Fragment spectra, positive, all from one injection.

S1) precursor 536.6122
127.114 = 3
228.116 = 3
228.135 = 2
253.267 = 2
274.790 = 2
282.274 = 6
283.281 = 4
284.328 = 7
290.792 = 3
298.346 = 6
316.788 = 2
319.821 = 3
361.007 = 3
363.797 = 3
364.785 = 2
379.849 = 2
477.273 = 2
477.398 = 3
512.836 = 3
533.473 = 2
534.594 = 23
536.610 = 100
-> Tentative composition C37H78N+. It comes off at 9.7 min.

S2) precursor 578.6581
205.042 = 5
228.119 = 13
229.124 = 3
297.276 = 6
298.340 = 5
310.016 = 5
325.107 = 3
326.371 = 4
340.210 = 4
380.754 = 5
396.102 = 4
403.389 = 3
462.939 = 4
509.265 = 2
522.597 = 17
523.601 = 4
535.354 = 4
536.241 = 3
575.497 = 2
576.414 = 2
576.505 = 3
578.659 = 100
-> Tentative composition C40H84N+. A better scan would help confirm this. It comes off at 9.7 min.

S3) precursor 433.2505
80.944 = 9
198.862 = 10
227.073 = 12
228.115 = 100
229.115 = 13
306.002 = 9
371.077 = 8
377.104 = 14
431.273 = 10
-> Likely Dexpanthenol, CC(C)(CO)C(O)C(=O)NCCCO (C9H19NO4, [2M+Na]+). Another ion of the same compound would help confirm this. It comes off at 9.6 min.

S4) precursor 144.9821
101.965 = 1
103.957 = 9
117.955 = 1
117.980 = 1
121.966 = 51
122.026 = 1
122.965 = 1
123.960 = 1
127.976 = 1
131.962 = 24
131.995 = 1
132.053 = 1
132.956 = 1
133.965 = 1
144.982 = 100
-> Reads as inorganic or metal-containing ion. It comes off at 9.8 min.

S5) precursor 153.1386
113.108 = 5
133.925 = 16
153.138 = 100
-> Composition C9H17N2+; not identified further. A better scan would help confirm this. It comes off at 9.8 min.

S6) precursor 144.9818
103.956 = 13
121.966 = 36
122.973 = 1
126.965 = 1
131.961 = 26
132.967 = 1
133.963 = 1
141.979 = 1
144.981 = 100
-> Reads as inorganic or metal-containing ion. It comes off at 9.8 min.

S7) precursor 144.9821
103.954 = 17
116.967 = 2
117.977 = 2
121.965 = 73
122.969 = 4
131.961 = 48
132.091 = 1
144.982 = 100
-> Reads as inorganic or metal-containing ion. It comes off at 9.8 min.

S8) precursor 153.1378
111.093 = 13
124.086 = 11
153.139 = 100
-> Tentative composition C9H17N2+. A better scan would help confirm this. It comes off at 9.7 min.
Fragment ions: 153.139 = C9H17N2+ (precursor); 111.093 = C6H11N2+ (loss of C3H6)

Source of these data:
Organism or sample type: Homo sapiens
Instrument: maXis
Study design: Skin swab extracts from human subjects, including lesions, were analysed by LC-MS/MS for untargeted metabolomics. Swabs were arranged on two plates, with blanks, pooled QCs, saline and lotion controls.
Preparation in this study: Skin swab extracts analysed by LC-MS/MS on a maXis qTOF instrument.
Material: skin swab extract
Dataset: skin swabs
